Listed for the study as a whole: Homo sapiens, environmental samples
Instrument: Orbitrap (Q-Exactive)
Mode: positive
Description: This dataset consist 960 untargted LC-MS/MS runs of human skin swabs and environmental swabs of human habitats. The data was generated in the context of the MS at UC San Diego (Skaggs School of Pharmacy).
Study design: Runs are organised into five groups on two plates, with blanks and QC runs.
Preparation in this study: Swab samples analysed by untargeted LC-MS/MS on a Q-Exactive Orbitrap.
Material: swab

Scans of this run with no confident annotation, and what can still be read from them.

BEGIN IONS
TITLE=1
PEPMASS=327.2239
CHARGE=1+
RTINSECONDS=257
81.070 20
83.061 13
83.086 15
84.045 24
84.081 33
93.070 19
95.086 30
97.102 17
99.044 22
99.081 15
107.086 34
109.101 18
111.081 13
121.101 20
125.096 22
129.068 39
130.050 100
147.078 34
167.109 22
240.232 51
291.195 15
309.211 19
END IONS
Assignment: Fragments with one fitting formula: 121.101 C9H13+, 111.081 C7H11O+, 109.101 C8H13+, 107.086 C8H11+, 99.081 C6H11O+, 99.044 C5H7O2+, 97.102 C7H13+, 95.086 C7H11+, 93.070 C7H9+, 84.081 C5H10N+, 84.045 C4H6NO+, 83.086 C6H11+, 83.061 C4H7N2+, 81.070 C6H9+. Possible markers: 84.081 (lysine or pipecolate immonium), 84.045 (glutamate or glutamine fragment).

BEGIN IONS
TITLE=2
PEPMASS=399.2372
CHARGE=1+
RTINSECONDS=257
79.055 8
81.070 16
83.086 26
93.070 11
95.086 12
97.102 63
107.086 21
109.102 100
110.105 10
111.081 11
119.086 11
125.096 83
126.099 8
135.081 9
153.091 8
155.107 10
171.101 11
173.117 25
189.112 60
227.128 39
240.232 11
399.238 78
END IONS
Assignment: Ion C21H35O7+, likely [M+H]+ of C21H34O7; structure open. Estimated probability 0.73.
Peaks: 79.055 C6H7+; 81.070 C6H9+; 83.086 C6H11+; 93.070 C7H9+; 95.086 C7H11+; 97.102 C7H13+; 107.086 C8H11+; 109.102 C8H13+; 111.081 C7H11O+; 119.086 C9H11+; 135.081 C9H11O+; 153.091 C9H13O2+; 155.107 C9H15O2+; 171.101 C9H15O3+; 173.117 C9H17O3+; 189.112 C9H17O4+; 227.128 C12H19O4+; 399.238 C21H35O7+ precursor

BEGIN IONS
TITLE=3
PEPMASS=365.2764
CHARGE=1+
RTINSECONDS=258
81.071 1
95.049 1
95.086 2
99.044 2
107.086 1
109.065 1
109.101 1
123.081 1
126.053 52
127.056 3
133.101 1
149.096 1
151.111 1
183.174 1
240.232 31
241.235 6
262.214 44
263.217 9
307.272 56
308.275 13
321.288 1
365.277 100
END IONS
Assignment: [M+Na]+ of C19H38N2O3; probably Lauramidopropyl betaine, CCCCCCCCCCCC(=O)NCCC[N+](C)(C)CC(=O)[O-] or a near isomer. Estimated probability 0.85.
Peaks: 126.053 C4H9NNaO2+; 240.232 C15H30NO+; 262.214 C15H29NNaO+; 307.272 C17H36N2NaO+ (loss of C2H2O2); 365.277 C19H38N2NaO3+ precursor
Possible structures for C19H38N2O3 [M+Na]+ (probability): Lauramidopropyl betaine, CCCCCCCCCCCC(=O)NCCC[N+](C)(C)CC(=O)[O-], p=0.85; other, p=0.15

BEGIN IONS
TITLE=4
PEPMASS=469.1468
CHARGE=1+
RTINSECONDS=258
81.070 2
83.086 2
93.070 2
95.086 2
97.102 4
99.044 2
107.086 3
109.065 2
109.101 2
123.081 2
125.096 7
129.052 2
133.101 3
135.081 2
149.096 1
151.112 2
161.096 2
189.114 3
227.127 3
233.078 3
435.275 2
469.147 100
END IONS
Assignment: Tentative composition C23H26NaO9+. Estimated probability 0.67.
Peaks: 81.070 C6H9+; 83.086 C6H11+; 93.070 C7H9+; 95.086 C7H11+; 97.102 C7H13+; 99.044 C5H7O2+; 107.086 C8H11+; 109.065 C7H9O+; 109.101 C8H13+; 129.052 C4H10NaO3+; 133.101 C10H13+; 135.081 C9H11O+; 149.096 C10H13O+; 151.112 C10H15O+; 161.096 C11H13O+; 227.127 C12H19O4+; 233.078 C11H14NaO4+; 469.147 C23H26NaO9+ precursor

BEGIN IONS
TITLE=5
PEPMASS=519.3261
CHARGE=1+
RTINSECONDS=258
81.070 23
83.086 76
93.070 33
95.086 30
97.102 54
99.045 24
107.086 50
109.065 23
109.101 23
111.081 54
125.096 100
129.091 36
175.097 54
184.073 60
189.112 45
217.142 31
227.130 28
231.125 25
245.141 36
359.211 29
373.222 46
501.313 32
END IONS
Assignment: Fragments with one fitting formula: 129.091 C7H13O2+, 111.081 C7H11O+, 109.101 C8H13+, 109.065 C7H9O+, 107.086 C8H11+, 99.045 C5H7O2+, 97.102 C7H13+, 95.086 C7H11+, 93.070 C7H9+, 83.086 C6H11+, 81.070 C6H9+.

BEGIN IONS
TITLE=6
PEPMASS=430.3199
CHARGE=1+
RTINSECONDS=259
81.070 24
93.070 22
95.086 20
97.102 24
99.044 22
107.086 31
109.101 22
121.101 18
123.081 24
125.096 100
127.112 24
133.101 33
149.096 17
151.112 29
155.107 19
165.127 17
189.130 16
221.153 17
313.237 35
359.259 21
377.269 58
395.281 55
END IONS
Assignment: Fragments with one fitting formula: 133.101 C10H13+, 127.112 C8H15O+, 121.101 C9H13+, 109.101 C8H13+, 107.086 C8H11+, 99.044 C5H7O2+, 97.102 C7H13+, 95.086 C7H11+, 93.070 C7H9+, 81.070 C6H9+.

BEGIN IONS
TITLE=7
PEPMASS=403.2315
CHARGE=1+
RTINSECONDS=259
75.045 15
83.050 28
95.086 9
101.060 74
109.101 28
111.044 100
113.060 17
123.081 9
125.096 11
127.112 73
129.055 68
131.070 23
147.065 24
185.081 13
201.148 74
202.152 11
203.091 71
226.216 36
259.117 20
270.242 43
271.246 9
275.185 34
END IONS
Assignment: Ion C20H35O8+, likely [M+H]+ of C20H34O8; structure open. Estimated probability 0.83.
Peaks: 75.045 C3H7O2+; 83.050 C5H7O+; 95.086 C7H11+; 101.060 C5H9O2+; 109.101 C8H13+; 111.044 C6H7O2+; 113.060 C6H9O2+; 127.112 C8H15O+; 129.055 C6H9O3+; 131.070 C6H11O3+; 147.065 C6H11O4+; 185.081 C9H13O4+; 201.148 C11H21O3+; 203.091 C9H15O5+; 259.117 C12H19O6+; 275.185 C14H27O5+

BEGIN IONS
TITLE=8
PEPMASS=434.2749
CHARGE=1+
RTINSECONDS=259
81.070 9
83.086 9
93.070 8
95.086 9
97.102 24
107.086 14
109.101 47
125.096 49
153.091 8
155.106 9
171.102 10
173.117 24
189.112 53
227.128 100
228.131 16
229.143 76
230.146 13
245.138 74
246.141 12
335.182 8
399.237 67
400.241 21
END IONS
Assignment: Ion C21H40NO8+, likely [M+NH4]+ of C21H36O8; structure open. Estimated probability 0.99.
Peaks: 81.070 C6H9+; 83.086 C6H11+; 93.070 C7H9+; 95.086 C7H11+; 97.102 C7H13+; 107.086 C8H11+; 109.101 C8H13+; 153.091 C9H13O2+; 155.106 C9H15O2+; 171.102 C9H15O3+; 173.117 C9H17O3+; 189.112 C9H17O4+; 227.128 C12H19O4+; 229.143 C12H21O4+; 245.138 C12H21O5+; 399.237 C21H35O7+ (loss of H2O + NH3)
